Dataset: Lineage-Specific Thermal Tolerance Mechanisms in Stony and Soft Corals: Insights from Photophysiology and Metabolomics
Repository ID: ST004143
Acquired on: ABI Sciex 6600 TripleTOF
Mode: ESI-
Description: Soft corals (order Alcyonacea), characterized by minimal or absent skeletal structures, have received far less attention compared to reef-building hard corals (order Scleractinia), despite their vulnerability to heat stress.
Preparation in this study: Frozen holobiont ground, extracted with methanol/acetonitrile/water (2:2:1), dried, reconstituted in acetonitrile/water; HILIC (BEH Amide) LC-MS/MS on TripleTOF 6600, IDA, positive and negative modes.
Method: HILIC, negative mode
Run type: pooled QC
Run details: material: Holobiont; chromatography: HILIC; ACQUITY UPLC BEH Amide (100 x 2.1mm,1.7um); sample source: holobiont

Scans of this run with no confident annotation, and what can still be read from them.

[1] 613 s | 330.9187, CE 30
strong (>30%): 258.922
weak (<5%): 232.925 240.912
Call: Reads as metal adduct ion.

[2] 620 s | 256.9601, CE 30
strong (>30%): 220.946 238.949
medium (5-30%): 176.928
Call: Reads as inorganic or metal-containing ion. The spectrum may be mixed.

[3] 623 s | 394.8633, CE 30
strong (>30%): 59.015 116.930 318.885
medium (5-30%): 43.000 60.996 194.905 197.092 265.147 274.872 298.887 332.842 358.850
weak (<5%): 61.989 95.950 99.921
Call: Reads as inorganic or metal-containing ion.

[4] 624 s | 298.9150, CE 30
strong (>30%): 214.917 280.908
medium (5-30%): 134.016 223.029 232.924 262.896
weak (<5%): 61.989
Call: Reads as inorganic or metal-containing ion. This scan alone may not settle the call.

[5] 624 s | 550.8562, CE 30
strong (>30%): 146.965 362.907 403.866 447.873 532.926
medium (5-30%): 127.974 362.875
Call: Reads as inorganic or metal-containing ion.

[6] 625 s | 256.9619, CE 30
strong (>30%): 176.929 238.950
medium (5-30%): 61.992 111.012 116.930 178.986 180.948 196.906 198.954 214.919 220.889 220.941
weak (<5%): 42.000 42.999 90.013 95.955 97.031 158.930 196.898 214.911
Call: Reads as inorganic or metal-containing ion. The spectrum may be mixed.

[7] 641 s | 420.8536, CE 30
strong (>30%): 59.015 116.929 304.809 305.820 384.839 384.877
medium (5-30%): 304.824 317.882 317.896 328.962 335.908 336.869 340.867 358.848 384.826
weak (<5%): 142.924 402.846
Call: Likely O=C1OC(=O)C2CC3C(CC12)C1(Cl)C(Cl)=C(Cl)C3(Cl)C1(Cl)Cl (C13H8Cl6O3, [M-H]-). Much of the strong signal is not assigned to this ion.

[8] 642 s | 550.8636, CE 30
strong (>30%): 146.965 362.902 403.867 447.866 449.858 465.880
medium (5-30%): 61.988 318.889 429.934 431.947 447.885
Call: Reads as inorganic or metal-containing ion.

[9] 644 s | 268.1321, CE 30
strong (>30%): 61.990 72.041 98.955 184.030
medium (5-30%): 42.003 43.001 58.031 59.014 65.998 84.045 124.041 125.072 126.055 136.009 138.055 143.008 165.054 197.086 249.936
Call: Low-mass fragments fit 59.014 C2H3O2-, 58.031 C2H4NO-. Formula: undetermined. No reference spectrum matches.

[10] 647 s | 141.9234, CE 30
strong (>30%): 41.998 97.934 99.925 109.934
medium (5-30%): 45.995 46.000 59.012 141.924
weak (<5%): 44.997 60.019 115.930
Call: Reads as inorganic or metal-containing ion.

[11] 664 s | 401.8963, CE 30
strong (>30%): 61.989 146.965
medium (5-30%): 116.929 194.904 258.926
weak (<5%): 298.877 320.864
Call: Reads as inorganic or metal-containing ion.

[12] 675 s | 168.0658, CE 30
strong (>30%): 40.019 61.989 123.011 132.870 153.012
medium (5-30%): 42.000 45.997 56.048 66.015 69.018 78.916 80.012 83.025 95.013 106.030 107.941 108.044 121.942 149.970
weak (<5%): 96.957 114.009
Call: Low-mass fragments fit 40.019 C2H2N-. Formula: undetermined. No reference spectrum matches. The spectrum may be mixed.

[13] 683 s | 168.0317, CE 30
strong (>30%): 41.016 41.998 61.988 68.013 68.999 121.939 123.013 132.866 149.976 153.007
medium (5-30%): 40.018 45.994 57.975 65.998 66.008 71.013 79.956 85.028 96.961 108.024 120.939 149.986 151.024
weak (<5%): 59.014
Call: Reads as inorganic or metal-containing ion.

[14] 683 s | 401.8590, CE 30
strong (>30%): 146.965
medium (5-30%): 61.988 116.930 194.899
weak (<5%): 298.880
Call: Reads as inorganic or metal-containing ion. The spectrum may be mixed.

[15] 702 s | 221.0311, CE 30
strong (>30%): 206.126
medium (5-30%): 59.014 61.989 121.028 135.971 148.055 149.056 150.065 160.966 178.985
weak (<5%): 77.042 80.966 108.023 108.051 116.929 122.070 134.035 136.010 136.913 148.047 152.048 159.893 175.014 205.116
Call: Low-mass fragments fit 59.014 C2H3O2-. Formula: undetermined. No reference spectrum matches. The spectrum may be mixed.
